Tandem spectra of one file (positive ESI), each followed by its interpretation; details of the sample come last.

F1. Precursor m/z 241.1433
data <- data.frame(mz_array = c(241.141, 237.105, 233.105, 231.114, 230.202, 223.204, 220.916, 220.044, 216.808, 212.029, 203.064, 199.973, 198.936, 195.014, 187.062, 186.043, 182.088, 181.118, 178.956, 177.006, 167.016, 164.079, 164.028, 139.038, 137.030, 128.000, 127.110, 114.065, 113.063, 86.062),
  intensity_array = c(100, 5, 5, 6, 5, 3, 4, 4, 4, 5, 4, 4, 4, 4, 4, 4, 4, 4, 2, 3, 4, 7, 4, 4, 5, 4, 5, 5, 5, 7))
Composition C11H22NaO4+; not identified further. This ion alone may not settle the call. Retention time: 4.3 min.

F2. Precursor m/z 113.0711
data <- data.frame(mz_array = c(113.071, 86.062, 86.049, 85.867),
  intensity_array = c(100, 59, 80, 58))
Tentative composition C5H9N2O+. This scan alone may not settle the call. Retention time: 4.4 min.

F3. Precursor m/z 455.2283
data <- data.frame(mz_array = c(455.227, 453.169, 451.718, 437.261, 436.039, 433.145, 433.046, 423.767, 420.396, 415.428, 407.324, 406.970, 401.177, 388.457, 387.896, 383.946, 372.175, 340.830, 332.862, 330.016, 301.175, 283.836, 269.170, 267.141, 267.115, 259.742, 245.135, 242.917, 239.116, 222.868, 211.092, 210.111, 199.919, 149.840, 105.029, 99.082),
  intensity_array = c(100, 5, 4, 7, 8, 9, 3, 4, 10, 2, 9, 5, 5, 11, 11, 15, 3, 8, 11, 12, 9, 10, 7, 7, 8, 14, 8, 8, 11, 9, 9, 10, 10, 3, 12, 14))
Tentative composition C21H36NaO9+. This ion alone may not settle the call. Some main peaks are unassigned, so the spectrum may be mixed. Retention time: 4.4 min.

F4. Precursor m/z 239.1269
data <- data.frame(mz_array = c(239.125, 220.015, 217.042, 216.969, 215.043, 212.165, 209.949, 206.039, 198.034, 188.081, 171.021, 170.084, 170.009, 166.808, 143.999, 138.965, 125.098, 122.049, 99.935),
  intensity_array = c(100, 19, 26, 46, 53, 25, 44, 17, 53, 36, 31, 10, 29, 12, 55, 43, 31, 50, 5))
Tentative composition C11H20NaO4+. This ion alone may not settle the call. Some main peaks are unassigned, so the spectrum may be mixed. Retention time: 4.4 min.

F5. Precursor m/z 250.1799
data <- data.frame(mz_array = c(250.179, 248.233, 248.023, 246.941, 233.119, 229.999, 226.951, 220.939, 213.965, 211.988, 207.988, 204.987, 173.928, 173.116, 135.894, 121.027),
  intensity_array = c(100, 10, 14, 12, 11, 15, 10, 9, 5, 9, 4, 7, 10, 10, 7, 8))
Tentative composition C13H25NNaO2+. This ion alone may not settle the call. Retention time: 4.5 min.

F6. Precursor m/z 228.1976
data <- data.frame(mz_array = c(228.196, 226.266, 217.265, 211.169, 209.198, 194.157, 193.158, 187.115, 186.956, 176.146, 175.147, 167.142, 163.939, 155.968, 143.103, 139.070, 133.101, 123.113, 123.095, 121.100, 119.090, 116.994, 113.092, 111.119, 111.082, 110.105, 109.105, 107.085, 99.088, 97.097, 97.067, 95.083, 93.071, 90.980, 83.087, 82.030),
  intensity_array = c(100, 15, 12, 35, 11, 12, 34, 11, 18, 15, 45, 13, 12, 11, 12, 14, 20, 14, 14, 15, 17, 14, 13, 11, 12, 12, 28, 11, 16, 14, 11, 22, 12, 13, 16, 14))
Peaks explained: 211.169 C13H23O2+, 193.158 C13H21O+, 175.147 C13H19+, 167.142 C11H19O+, 133.101 C10H13+, 82.030 C4H4NO+. Tentatively 1-(heptan-2-ylamino)cyclopentane-1-carboxylic acid, CCCCCC(C)NC1(C(=O)O)CCCC1 (C13H25NO2, [M+H]+). Some main peaks are unassigned, so the spectrum may be mixed. Retention time: 4.5 min.

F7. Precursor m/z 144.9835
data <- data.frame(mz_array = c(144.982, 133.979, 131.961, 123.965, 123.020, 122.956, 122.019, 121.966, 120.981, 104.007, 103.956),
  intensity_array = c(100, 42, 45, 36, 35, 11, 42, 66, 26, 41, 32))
Tentative composition C2H7ClO3P+. This scan alone may not settle the call. Some main peaks are unassigned, so the spectrum may be mixed. Retention time: 4.5 min.

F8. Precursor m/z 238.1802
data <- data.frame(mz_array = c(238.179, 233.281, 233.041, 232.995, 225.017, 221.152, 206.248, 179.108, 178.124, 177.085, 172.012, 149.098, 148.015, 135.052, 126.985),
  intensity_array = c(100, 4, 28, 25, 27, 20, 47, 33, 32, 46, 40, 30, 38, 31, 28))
Composition C12H25NNaO2+; not identified further. This ion alone may not settle the call. Some main peaks are unassigned, so the spectrum may be mixed. Retention time: 4.6 min.

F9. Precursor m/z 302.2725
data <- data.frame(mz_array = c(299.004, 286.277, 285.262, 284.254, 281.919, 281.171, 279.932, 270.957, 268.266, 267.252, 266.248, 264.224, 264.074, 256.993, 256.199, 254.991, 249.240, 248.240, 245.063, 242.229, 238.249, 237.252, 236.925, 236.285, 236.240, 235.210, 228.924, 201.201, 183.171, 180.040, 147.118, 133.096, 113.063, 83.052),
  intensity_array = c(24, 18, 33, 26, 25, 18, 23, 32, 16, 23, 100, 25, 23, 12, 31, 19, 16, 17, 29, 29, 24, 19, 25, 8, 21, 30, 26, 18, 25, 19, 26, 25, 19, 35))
Tentative composition C17H36NO3+. Some main peaks are unassigned, so the spectrum may be mixed. Retention time: 4.6 min.

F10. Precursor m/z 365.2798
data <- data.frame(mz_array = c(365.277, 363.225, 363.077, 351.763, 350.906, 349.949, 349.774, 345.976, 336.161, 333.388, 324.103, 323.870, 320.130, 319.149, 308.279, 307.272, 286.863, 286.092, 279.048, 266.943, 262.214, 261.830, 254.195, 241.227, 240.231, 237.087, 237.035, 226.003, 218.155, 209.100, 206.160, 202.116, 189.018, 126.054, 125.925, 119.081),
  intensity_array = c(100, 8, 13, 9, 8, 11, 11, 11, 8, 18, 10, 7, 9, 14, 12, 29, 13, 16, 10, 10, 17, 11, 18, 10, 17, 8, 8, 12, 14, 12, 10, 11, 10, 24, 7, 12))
Assigned ions: 262.214 C15H29NNaO+, 240.231 C15H30NO+, 126.054 C6H8NO2+, 119.081 C4H11N2O2+. Tentatively Lauramidopropyl betaine, CCCCCCCCCCCC(=O)NCCC[N+](C)(C)CC(=O)[O-] or a related isomer (C19H38N2O3, [M+Na]+). Retention time: 4.7 min.

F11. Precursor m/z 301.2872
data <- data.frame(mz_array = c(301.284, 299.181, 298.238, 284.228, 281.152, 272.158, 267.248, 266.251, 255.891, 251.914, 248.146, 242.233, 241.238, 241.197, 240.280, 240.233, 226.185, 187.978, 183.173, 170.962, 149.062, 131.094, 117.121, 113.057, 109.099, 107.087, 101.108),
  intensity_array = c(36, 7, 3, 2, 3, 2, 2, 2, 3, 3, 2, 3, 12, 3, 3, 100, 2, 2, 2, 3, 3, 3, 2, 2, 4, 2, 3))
Ion C17H37N2O2+, likely [M+H]+ of C17H36N2O2; structure open. This scan alone may not settle the call. (p = 0.83). Retention time: 4.7 min.
Possible structures (probability): lauramidopropyl dimethylamine oxide, CCCCCCCCCCCC(=O)NCCC[N+](C)(C)[O-] as [M+H]+: 0.24 | N-[3-(2-hydroxyethylamino)propyl]dodecanamide, CCCCCCCCCCCC(=O)NCCCNCCO as [M+H]+: 0.05 | 3-(dodecanoylamino)propyl-hydroxy-dimethylazanium, CCCCCCCCCCCC(=O)NCCC[N+](C)(C)O as [M]+: 0.05 | N-[2-(2-hydroxyethylamino)ethyl]tridecanamide, CCCCCCCCCCCCC(=O)NCCNCCO as [M+H]+: 0.04 | N-[3-(2-aminoethoxy)propyl]dodecanamide, CCCCCCCCCCCC(=O)NCCCOCCN as [M+H]+: 0.04 | something else: 0.58

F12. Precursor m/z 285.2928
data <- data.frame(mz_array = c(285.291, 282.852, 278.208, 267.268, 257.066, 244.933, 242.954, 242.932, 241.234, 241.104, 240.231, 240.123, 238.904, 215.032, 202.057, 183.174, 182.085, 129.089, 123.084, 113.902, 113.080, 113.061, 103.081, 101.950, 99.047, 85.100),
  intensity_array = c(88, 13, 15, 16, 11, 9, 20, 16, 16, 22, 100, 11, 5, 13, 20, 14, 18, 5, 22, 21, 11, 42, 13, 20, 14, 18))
Main product ions: 240.231 C15H30NO+, 85.100 C6H13+. Ion C17H37N2O+, likely [M+H]+ of C17H36N2O; structure open. Some main peaks are unassigned, so the spectrum may be mixed. Retention time: 4.8 min.

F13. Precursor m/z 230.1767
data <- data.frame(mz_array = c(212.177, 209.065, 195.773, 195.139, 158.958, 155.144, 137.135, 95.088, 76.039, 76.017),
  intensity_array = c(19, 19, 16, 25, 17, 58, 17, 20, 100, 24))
Tentative composition C12H24NO3+. This scan alone may not settle the call. Retention time: 4.8 min.

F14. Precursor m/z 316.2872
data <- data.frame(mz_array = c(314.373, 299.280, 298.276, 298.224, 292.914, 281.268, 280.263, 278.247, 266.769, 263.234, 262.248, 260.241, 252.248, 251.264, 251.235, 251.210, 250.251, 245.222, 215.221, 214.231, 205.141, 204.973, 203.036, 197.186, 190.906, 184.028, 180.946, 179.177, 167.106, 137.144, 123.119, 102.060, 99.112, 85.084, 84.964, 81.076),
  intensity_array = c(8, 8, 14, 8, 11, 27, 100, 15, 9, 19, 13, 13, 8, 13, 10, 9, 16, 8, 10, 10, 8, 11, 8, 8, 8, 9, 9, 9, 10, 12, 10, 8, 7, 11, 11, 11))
Composition C18H38NO3+; not identified further. This scan alone may not settle the call. Retention time: 4.8 min.

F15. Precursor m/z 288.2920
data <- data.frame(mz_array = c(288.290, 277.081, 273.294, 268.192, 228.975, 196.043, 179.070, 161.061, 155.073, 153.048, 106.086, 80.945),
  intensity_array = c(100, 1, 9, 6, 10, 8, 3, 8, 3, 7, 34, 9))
Composition C17H38NO2+; not identified further. Retention time: 4.9 min.

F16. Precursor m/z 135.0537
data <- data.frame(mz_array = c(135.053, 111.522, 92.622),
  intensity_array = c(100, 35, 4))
Tentative composition C5H8N2NaO+. This ion alone may not settle the call. Retention time: 5.0 min.

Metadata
Source: Homo sapiens
Acquired on: maXis
Study design: Skin molecules were sampled by swabbing the hands of volunteers and their mobile phones to test whether traces of a person can be detected on objects. Runs cover several hand samples per volunteer plus one phone sample.
Sample metadata: extract: ethanol-water (1:1); material: hand skin swab; clinical group: healthy; method: C18 reverse phase, ESI positive, maXis
Dataset: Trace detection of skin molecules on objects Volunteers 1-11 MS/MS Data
